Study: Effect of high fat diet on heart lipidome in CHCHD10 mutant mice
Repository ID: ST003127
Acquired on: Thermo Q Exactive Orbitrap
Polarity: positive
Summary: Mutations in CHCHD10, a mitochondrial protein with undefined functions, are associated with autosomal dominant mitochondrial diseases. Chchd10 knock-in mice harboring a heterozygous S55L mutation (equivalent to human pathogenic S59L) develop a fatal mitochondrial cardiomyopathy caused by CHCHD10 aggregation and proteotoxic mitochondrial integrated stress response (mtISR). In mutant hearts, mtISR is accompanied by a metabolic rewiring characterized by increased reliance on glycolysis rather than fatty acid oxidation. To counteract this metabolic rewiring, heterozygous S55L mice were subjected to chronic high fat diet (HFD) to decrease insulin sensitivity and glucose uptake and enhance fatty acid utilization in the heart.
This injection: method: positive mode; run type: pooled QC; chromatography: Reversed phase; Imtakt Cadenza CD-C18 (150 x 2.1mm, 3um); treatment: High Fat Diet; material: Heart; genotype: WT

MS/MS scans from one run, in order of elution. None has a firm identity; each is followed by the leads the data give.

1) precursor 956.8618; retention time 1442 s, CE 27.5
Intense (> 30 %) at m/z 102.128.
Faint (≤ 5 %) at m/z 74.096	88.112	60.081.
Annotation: Best ion formula, uncertain: C61H114NO6+. A better scan would help confirm this.

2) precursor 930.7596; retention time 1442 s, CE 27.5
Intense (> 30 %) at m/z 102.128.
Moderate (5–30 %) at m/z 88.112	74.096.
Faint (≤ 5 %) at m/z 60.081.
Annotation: Best ion formula, uncertain: C59H102NaO6+. The selected precursor is its M+1 isotope peak. The spectrum may be mixed.

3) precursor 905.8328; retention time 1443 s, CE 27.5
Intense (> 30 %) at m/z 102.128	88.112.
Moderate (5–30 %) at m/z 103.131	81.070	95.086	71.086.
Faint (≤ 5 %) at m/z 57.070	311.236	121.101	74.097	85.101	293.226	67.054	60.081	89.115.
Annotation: By mass alone: 102.128 C6H16N+, 95.086 C7H11+, 88.112 C5H14N+, 81.070 C6H9+, 71.086 C5H11+. The spectrum may be mixed.

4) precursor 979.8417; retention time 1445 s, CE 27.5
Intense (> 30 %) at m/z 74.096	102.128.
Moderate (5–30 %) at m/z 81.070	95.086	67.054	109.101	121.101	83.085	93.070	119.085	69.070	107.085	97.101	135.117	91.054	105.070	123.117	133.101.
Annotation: By mass alone: 135.117 C10H15+, 133.101 C10H13+, 123.117 C9H15+, 121.101 C9H13+, 119.085 C9H11+, 109.101 C8H13+, 107.085 C8H11+, 105.070 C8H9+, 102.128 C6H16N+, 97.101 C7H13+, 95.086 C7H11+, 93.070 C7H9+, 91.054 C7H7+, 83.085 C6H11+, 81.070 C6H9+, 74.096 C4H12N+, 69.070 C5H9+, 67.054 C5H7+.

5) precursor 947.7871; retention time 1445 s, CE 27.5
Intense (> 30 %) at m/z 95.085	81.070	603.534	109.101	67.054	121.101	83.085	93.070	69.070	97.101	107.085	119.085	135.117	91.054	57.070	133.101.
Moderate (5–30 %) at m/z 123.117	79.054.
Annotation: Best ion formula, uncertain: C61H104NO6+.

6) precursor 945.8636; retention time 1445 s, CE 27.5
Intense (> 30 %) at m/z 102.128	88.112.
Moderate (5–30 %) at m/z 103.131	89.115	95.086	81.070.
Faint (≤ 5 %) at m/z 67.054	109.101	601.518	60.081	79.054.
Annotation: By mass alone: 102.128 C6H16N+, 95.086 C7H11+, 88.112 C5H14N+, 81.070 C6H9+.

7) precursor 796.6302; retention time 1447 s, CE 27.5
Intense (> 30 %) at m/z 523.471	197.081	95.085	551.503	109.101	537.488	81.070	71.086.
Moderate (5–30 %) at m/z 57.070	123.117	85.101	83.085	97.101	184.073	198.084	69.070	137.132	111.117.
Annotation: By mass alone: 137.132 C10H17+, 123.117 C9H15+, 111.117 C8H15+, 109.101 C8H13+, 97.101 C7H13+, 95.085 C7H11+, 85.101 C6H13+, 83.085 C6H11+, 81.070 C6H9+, 71.086 C5H11+, 69.070 C5H9+, 57.070 C4H9+. The spectrum may be mixed.

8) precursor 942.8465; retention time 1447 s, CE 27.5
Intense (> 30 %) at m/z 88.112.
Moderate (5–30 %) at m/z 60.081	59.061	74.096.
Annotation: Best ion formula, uncertain: C60H112NO6+.
